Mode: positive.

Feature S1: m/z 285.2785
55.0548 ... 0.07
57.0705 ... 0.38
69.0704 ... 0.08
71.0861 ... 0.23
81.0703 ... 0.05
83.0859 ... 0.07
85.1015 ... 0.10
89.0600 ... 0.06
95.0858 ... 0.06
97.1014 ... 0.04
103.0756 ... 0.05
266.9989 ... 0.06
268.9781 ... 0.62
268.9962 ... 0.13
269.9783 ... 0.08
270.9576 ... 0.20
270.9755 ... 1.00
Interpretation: Likely formula C18H36O2 ([M+H]+, ion C18H37O2+). Some main peaks are unassigned, so the spectrum may be mixed. Elutes at 0.1 min.

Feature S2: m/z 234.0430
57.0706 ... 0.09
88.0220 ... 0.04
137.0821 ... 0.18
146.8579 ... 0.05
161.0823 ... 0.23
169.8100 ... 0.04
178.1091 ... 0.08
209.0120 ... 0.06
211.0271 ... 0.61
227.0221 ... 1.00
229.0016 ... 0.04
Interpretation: Likely calcium adduct ion: CaC10H12NO3+. Estimated probability 0.56. Elutes at 0.3 min.

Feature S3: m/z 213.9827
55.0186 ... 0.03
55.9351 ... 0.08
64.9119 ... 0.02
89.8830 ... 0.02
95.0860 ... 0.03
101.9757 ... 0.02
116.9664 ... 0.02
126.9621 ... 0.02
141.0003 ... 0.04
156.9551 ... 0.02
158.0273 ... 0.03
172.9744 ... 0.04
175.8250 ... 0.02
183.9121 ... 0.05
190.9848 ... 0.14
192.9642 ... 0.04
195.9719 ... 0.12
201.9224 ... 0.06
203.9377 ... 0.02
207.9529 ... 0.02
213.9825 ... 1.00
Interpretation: Likely inorganic or metal-containing ion. Estimated probability 0.65. Elutes at 0.4 min.

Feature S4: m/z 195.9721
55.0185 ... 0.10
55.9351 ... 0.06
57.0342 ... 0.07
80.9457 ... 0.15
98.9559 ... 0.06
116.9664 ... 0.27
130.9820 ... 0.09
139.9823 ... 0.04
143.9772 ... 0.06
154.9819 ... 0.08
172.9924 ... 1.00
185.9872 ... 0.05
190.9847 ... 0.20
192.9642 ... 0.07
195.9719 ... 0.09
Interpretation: Likely inorganic or metal-containing ion. Estimated probability 0.80. Elutes at 0.4 min.

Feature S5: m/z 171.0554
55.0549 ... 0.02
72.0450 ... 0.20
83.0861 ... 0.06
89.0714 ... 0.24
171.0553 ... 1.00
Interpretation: Ion formula probably C10H7N2O+. Possibly formed in the source. Elutes at 0.4 min.

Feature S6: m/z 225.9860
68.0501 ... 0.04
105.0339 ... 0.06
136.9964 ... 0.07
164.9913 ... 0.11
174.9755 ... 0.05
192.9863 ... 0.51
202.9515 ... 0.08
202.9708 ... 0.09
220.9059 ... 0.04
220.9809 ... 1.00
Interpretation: Likely inorganic or metal-containing ion. Estimated probability 0.80. Elutes at 0.5 min.

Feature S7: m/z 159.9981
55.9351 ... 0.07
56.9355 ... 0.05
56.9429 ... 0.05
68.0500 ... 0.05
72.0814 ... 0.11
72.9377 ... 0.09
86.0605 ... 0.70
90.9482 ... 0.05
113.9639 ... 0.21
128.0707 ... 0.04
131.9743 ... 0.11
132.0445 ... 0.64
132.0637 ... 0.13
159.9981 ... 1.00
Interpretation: No confident formula. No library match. Elutes at 0.6 min.

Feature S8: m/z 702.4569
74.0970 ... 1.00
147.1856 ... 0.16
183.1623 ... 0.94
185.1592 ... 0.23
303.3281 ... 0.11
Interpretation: Fragments with one fitting formula: 74.0970 C4H12N+. Candidate ion formulas, none certain: C40H64NO9+ (score 0.19, explains 43%). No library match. Elutes at 0.7 min.

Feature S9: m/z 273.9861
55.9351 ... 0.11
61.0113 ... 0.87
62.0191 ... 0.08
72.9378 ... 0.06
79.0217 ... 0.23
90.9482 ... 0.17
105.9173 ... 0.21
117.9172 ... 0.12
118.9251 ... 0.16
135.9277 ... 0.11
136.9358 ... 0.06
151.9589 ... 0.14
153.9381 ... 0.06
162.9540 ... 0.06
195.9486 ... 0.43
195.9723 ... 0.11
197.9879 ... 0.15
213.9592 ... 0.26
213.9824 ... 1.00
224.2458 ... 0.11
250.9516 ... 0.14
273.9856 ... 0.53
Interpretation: Likely inorganic or metal-containing ion. Estimated probability 0.80. Elutes at 0.9 min.

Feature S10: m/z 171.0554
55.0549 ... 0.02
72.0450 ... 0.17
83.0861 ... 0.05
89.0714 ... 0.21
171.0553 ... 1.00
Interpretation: Fragments with one fitting formula: 89.0714 C3H9N2O+. No confident formula. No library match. Elutes at 0.9 min.

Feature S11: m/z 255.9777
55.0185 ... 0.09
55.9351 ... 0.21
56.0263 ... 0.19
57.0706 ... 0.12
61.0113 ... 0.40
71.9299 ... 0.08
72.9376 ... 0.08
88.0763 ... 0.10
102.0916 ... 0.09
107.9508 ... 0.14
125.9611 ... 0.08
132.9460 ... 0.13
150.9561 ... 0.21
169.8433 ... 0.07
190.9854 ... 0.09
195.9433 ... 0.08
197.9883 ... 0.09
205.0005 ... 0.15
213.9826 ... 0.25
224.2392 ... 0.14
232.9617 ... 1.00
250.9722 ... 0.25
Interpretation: Likely inorganic or metal-containing ion. Estimated probability 0.80. Elutes at 0.9 min.

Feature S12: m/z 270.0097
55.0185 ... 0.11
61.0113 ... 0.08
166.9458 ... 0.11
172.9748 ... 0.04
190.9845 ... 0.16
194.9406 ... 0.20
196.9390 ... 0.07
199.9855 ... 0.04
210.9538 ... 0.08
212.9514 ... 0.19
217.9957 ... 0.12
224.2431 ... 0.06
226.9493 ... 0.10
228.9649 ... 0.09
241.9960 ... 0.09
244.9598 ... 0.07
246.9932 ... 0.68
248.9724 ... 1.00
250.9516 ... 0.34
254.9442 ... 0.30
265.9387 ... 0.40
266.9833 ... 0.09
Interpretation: Likely inorganic or metal-containing ion. Estimated probability 0.80. Elutes at 0.9 min.

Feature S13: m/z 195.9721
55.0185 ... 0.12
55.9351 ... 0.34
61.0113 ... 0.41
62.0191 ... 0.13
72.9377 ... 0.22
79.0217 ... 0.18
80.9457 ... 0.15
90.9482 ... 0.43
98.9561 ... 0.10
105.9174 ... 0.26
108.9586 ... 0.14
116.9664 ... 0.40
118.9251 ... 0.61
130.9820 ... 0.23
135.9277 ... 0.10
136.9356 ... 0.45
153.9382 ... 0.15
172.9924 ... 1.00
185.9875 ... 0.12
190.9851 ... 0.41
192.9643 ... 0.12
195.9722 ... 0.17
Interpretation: Likely inorganic or metal-containing ion. Estimated probability 0.80. Elutes at 1.1 min.

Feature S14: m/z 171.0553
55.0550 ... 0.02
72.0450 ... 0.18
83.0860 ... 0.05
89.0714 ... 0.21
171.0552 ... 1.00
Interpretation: Ion formula probably C10H7N2O+. Possibly formed in the source. Elutes at 2.0 min.

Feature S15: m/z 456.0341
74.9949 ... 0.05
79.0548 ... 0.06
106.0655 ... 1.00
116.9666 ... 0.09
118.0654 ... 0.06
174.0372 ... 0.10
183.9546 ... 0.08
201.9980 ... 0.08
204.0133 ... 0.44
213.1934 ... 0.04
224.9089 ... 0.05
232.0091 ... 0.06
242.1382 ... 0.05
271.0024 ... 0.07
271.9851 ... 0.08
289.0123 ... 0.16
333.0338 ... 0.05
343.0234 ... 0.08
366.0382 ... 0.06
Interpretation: Fragments with one fitting formula: 118.0654 C8H8N+, 106.0655 C7H8N+, 79.0548 C6H7+. No confident formula. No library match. Elutes at 2.4 min.

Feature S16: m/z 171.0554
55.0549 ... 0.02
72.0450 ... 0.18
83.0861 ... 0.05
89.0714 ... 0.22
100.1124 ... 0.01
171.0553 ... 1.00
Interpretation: Fragments with one fitting formula: 89.0714 C3H9N2O+. No confident formula. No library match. Elutes at 2.7 min.

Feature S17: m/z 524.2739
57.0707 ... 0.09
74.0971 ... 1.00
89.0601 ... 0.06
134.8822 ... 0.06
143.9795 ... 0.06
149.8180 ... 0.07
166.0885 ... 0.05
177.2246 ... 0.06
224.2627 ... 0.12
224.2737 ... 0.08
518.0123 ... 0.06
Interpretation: Fragments with one fitting formula: 89.0601 C4H9O2+, 74.0971 C4H12N+. Candidate ion formulas, none certain: C25H44NNaO7P+ (score 0.18, explains 40%). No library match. Elutes at 3.0 min.

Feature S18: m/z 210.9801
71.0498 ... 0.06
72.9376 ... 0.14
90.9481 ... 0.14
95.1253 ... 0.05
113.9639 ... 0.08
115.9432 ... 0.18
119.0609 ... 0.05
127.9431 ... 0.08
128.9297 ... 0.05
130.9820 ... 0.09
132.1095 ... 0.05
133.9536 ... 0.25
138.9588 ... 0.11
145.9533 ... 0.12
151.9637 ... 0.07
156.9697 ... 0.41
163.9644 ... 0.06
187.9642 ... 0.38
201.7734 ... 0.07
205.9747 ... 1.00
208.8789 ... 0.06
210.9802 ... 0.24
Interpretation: Likely inorganic or metal-containing ion. Estimated probability 0.80. Elutes at 3.0 min.

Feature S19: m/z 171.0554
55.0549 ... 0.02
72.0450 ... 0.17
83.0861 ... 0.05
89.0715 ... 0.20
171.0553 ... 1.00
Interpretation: Fragments with one fitting formula: 89.0715 C3H9N2O+. No confident formula. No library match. Elutes at 3.1 min.

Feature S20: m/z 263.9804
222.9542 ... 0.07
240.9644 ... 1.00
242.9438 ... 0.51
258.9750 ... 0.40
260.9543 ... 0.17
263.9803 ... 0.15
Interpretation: Likely inorganic or metal-containing ion. Estimated probability 0.80. Elutes at 3.9 min.

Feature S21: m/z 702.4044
83.0496 ... 0.29 <C5H7O+>
88.0762 ... 0.12 <C4H10NO+>
98.0969 ... 0.08 <C6H12N+>
101.0601 ... 0.41 <C5H9O2+>
115.0995 ... 0.04
116.0708 ... 0.09 <C5H10NO2+>
127.0755 ... 0.06 <C7H11O2+>
132.1020 ... 0.05 <C6H14NO2+>
145.0860 ... 0.17 <C7H13O3+ from *C1CC(C)(O)C(O)C(C)O1>
156.1019 ... 0.12 <C8H14NO2+>
174.1124 ... 1.00 <C8H16NO3+>
558.3261 ... 0.05
Interpretation: Likely Turimycin, COC1C(O)CC(=O)OC(C)CC=CC=CC(O)C(C)CC(CC=O)C1OC1OC(C)C(OC2CC(C)(O)C(O)C(C)O2)C(N(C)C)C1O (C35H59NO13, [M+H]+). Likely class: Organooxygen compounds. Estimated probability 0.78. Elutes at 4.0 min.
Structure candidates for C35H59NO13 [M+H]+, most likely first: Turimycin, COC1C(O)CC(=O)OC(C)CC=CC=CC(O)C(C)CC(CC=O)C1OC1OC(C)C(OC2CC(C)(O)C(O)C(C)O2)C(N(C)C)C1O (0.78) | other (0.22)

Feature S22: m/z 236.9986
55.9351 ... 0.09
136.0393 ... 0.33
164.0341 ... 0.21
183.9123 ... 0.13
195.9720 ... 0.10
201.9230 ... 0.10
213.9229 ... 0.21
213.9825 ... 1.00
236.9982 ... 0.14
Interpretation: Likely inorganic or metal-containing ion. Estimated probability 0.80. Elutes at 4.1 min.

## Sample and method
Acquired on: Q Exactive HF
Preparation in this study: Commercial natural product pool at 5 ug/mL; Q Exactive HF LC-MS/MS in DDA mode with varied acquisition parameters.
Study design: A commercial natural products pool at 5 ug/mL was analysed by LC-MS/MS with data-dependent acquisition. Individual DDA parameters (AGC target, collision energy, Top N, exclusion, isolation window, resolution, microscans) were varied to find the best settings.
Dose: 5 ug/mL
Method: DDA, MS2 resolution 30K
Material: commercial natural products pool
Project: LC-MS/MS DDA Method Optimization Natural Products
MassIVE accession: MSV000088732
